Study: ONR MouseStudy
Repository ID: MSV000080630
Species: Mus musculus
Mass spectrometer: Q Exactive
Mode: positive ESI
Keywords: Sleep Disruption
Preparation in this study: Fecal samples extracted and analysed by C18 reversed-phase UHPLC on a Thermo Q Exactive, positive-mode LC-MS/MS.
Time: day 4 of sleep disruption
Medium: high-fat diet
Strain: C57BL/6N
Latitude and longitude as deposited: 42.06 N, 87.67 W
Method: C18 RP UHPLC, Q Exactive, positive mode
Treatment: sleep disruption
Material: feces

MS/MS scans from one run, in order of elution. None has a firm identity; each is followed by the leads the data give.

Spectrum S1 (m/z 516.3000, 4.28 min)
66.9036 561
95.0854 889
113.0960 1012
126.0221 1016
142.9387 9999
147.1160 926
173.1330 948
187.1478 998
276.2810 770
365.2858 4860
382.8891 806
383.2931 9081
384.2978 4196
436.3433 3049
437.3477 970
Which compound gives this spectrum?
Ion formula probably C26H46NO7S+. Some main peaks are unassigned, so the spectrum may be mixed.

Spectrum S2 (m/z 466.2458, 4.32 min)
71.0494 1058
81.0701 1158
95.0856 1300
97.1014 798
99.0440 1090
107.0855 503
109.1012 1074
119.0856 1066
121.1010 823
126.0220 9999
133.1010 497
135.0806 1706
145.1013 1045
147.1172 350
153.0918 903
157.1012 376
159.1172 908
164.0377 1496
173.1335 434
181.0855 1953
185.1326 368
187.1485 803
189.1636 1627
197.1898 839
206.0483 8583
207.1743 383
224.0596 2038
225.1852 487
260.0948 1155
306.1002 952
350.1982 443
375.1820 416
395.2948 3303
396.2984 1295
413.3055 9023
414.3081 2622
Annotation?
Low-mass fragments fit 159.1172 C12H15+, 145.1013 C11H13+, 121.1010 C9H13+, 119.0856 C9H11+, 109.1012 C8H13+, 107.0855 C8H11+, 97.1014 C7H13+, 95.0856 C7H11+, 81.0701 C6H9+. No formula scored well. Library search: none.

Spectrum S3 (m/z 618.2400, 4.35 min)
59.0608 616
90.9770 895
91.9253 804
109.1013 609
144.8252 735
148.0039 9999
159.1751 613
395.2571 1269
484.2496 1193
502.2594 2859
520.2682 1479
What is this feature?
[M+Na]+ of C26H45NO10S2; a weak lead is 3-Sulfocholyltaurine, CC(CCC(=O)NCCS(=O)(=O)O)C1CCC2C3C(O)CC4CC(OS(=O)(=O)O)CCC4(C)C3CC(O)C12C or something close to it. Likely class: Steroids and steroid derivatives.
Annotated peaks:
- m/z 109.1013 C8H13+
- m/z 159.1751 C10H23O+
Ranked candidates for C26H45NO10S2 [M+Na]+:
- 3-Sulfocholyltaurine, CC(CCC(=O)NCCS(=O)(=O)O)C1CCC2C3C(O)CC4CC(OS(=O)(=O)O)CCC4(C)C3CC(O)C12C (0.13)
- CC(CCC(=O)NCCS(=O)(=O)O)C1CCC2C3C(OS(=O)(=O)O)CC4CC(O)CCC4(C)C3CC(O)C12C (0.09)
- CC(CCC(=O)NCCS(=O)(=O)O)C1CCC2C3C(OS(=O)(=O)O)C(O)C4CC(O)CCC4(C)C3CCC12C (0.07)
- something else (0.71)

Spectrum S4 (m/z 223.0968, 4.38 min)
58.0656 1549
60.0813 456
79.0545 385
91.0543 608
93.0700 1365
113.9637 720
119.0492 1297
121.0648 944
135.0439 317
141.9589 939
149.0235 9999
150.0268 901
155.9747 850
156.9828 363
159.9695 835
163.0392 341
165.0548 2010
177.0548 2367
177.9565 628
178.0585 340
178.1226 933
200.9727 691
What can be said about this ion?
Likely Diethyl phthalate, CCOC(=O)c1ccccc1C(=O)OCC (C12H14O4, [M+H]+). Likely class: Benzene and substituted derivatives.
Annotated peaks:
- m/z 91.0543 C7H7+
- m/z 93.0700 C7H9+
- m/z 119.0492 C8H7O+
- m/z 121.0648 C8H9O+
- m/z 149.0235 C8H5O3+ (loss of C4H10O)
- m/z 165.0548 C9H9O3+ (loss of C3H6O)
- m/z 177.0548 C10H9O3+ (loss of C2H6O)
Ranked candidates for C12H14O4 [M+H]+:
- Diethyl phthalate, CCOC(=O)c1ccccc1C(=O)OCC (0.88)
- something else (0.12)

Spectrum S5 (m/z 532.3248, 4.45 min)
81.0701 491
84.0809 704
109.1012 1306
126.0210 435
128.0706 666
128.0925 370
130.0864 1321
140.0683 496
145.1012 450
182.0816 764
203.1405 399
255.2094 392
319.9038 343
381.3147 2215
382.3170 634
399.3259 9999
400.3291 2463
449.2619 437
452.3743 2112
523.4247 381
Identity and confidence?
Low-mass fragments fit 109.1012 C8H13+, 84.0809 C5H10N+. No formula scored well. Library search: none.

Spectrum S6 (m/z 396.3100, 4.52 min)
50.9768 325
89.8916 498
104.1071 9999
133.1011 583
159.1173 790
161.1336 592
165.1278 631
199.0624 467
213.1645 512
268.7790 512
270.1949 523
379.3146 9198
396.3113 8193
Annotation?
Low-mass fragments fit 161.1336 C12H17+, 159.1173 C12H15+, 133.1011 C10H13+, 104.1071 C5H14NO+. No formula scored well. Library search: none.

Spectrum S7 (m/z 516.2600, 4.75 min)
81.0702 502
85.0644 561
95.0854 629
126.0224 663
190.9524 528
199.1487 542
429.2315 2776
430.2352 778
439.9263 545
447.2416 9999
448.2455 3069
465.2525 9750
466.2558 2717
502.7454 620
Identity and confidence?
Low-mass fragments fit 95.0854 C7H11+, 81.0702 C6H9+. Tentative formulas, best first: C28H38NO8+ (83% of fragment height); C25H42NO8S+ (92% of fragment height). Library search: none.

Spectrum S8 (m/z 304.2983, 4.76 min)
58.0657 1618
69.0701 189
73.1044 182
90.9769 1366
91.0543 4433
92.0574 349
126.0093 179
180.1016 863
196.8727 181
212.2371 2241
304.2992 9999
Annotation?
[M]+ of C21H38N; probably Benzododecinium, CCCCCCCCCCCC[N+](C)(C)Cc1ccccc1 or a near isomer.
Annotated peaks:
- m/z 58.0657 C3H8N+
- m/z 69.0701 C5H9+
- m/z 91.0543 C7H7+
- m/z 212.2371 C14H30N+ (loss of C7H8)
- m/z 304.2992 C21H38N+ precursor
Ranked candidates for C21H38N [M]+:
- Benzododecinium, CCCCCCCCCCCC[N+](C)(C)Cc1ccccc1 (0.79)
- something else (0.21)

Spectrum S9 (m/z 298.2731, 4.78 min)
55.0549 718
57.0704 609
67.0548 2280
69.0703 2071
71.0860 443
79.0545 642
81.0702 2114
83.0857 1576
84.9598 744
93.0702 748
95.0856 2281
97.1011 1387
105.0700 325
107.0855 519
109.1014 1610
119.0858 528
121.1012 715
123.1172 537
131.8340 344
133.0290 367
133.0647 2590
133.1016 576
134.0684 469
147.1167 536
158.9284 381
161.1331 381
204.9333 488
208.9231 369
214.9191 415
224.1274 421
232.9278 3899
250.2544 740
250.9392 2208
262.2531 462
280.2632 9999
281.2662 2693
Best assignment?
Likely formula C18H35NO2 ([M+H]+, ion C18H36NO2+).
Annotated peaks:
- m/z 55.0549 C4H7+
- m/z 57.0704 C4H9+
- m/z 67.0548 C5H7+
- m/z 69.0703 C5H9+
- m/z 71.0860 C5H11+
- m/z 79.0545 C6H7+
- m/z 81.0702 C6H9+
- m/z 83.0857 C6H11+
- m/z 93.0702 C7H9+
- m/z 95.0856 C7H11+
- m/z 97.1011 C7H13+
- m/z 107.0855 C8H11+
- m/z 109.1014 C8H13+
- m/z 119.0858 C9H11+
- m/z 121.1012 C9H13+
- m/z 123.1172 C9H15+
- m/z 133.1016 C10H13+
- m/z 147.1167 C11H15+
- m/z 250.2544 C17H32N+ (loss of CH4O2)
- m/z 262.2531 C18H32N+ (loss of 2 H2O)
- m/z 280.2632 C18H34NO+ (loss of H2O)

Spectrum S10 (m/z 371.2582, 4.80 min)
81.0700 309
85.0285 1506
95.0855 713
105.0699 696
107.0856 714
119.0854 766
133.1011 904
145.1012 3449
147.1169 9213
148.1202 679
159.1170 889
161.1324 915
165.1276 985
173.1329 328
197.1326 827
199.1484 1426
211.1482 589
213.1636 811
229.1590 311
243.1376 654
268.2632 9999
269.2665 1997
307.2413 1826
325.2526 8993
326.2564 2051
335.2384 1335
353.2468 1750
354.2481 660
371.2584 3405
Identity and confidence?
Ion formula C24H35O3+; adduct and structure open.
Annotated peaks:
- m/z 85.0285 C4H5O2+
- m/z 95.0855 C7H11+
- m/z 105.0699 C8H9+
- m/z 107.0856 C8H11+
- m/z 119.0854 C9H11+
- m/z 133.1011 C10H13+
- m/z 145.1012 C11H13+
- m/z 147.1169 C11H15+
- m/z 159.1170 C12H15+
- m/z 161.1324 C12H17+
- m/z 165.1276 C11H17O+
- m/z 197.1326 C15H17+
- m/z 199.1484 C15H19+
- m/z 211.1482 C16H19+
- m/z 213.1636 C16H21+
- m/z 243.1376 C16H19O2+
- m/z 307.2413 C23H31+ (loss of CH2O2 + H2O)
- m/z 325.2526 C23H33O+ (loss of CH2O2)
- m/z 335.2384 C24H31O+ (loss of 2 H2O)
- m/z 353.2468 C24H33O2+ (loss of H2O)
- m/z 371.2584 C24H35O3+ precursor
Ranked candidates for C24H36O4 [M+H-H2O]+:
- 3,12-Diketocholanic acid, CC(CCC(=O)O)C1CCC2C3CCC4CC(=O)CCC4(C)C3CC(=O)C12C (0.42)
- something else (0.58)

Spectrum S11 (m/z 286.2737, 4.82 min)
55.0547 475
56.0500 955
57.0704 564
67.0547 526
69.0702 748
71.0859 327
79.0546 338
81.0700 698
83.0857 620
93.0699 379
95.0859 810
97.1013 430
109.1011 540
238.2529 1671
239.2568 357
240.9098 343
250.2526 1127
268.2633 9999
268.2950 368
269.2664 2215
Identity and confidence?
Likely formula C17H35NO2 ([M+H]+, ion C17H36NO2+). Likely class: Organooxygen compounds.
Annotated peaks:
- m/z 55.0547 C4H7+
- m/z 56.0500 C3H6N+
- m/z 57.0704 C4H9+
- m/z 67.0547 C5H7+
- m/z 69.0702 C5H9+
- m/z 81.0700 C6H9+
- m/z 83.0857 C6H11+
- m/z 95.0859 C7H11+
- m/z 97.1013 C7H13+
- m/z 109.1011 C8H13+
- m/z 238.2529 C16H32N+ (loss of CH4O2)
- m/z 250.2526 C17H32N+ (loss of 2 H2O)
- m/z 268.2633 C17H34NO+ (loss of H2O)

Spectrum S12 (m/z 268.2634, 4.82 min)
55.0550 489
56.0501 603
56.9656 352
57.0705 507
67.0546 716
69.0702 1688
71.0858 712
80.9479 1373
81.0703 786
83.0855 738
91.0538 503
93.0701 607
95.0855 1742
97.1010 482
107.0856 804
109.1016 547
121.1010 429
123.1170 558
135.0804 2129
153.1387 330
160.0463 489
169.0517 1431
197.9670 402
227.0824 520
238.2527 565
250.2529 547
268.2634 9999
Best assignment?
Ion formula C17H34NO+; adduct and structure open.
Annotated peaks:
- m/z 55.0550 C4H7+
- m/z 56.0501 C3H6N+
- m/z 57.0705 C4H9+
- m/z 67.0546 C5H7+
- m/z 69.0702 C5H9+
- m/z 71.0858 C5H11+
- m/z 81.0703 C6H9+
- m/z 83.0855 C6H11+
- m/z 91.0538 C7H7+
- m/z 93.0701 C7H9+
- m/z 95.0855 C7H11+
- m/z 97.1010 C7H13+
- m/z 107.0856 C8H11+
- m/z 109.1016 C8H13+
- m/z 121.1010 C9H13+
- m/z 123.1170 C9H15+
- m/z 238.2527 C16H32N+ (loss of CH2O)
- m/z 250.2529 C17H32N+ (loss of H2O)
- m/z 268.2634 C17H34NO+ precursor

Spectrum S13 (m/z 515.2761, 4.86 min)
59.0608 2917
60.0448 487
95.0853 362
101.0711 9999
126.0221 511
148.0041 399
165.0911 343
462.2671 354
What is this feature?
Low-mass fragments fit 101.0711 C4H9N2O+, 59.0608 C2H7N2+. No formula scored well. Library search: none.

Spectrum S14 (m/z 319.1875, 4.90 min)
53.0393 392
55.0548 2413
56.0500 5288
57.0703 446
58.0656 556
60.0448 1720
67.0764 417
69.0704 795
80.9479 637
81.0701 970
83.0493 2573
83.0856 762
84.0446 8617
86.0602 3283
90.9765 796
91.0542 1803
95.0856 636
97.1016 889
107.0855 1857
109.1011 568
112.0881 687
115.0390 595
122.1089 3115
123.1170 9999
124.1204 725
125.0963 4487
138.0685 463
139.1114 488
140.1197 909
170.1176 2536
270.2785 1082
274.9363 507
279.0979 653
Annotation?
Likely formula C14H23NO6 ([M+NH4]+, ion C14H27N2O6+). Another ion of the same compound would help confirm this.
Annotated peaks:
- m/z 55.0548 C4H7+
- m/z 56.0500 C3H6N+
- m/z 57.0703 C4H9+
- m/z 58.0656 C3H8N+
- m/z 60.0448 C2H6NO+
- m/z 69.0704 C5H9+
- m/z 81.0701 C6H9+
- m/z 83.0493 C5H7O+
- m/z 83.0856 C6H11+
- m/z 84.0446 C4H6NO+
- m/z 86.0602 C4H8NO+
- m/z 91.0542 C7H7+
- m/z 95.0856 C7H11+
- m/z 97.1016 C7H13+
- m/z 107.0855 C8H11+
- m/z 109.1011 C8H13+
- m/z 115.0390 C5H7O3+
- m/z 123.1170 C9H15+
- m/z 125.0963 C8H13O+
- m/z 139.1114 C9H15O+
- m/z 170.1176 C9H16NO2+

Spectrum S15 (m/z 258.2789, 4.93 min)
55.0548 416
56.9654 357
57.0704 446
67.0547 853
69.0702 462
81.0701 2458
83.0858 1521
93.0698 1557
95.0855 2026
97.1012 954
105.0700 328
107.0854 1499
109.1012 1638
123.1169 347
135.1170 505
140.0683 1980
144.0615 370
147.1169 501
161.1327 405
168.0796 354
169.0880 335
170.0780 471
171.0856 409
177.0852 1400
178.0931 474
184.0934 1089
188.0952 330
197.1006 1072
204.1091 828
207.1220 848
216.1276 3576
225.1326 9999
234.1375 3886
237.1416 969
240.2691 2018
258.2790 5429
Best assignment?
Ion formula probably C16H36NO+. Some main peaks are unassigned, so the spectrum may be mixed.

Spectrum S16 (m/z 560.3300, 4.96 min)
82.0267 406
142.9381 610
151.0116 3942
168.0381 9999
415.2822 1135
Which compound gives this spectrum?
Tentative formulas, best first: C28H47N3NaO7+ (88% of fragment height). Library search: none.
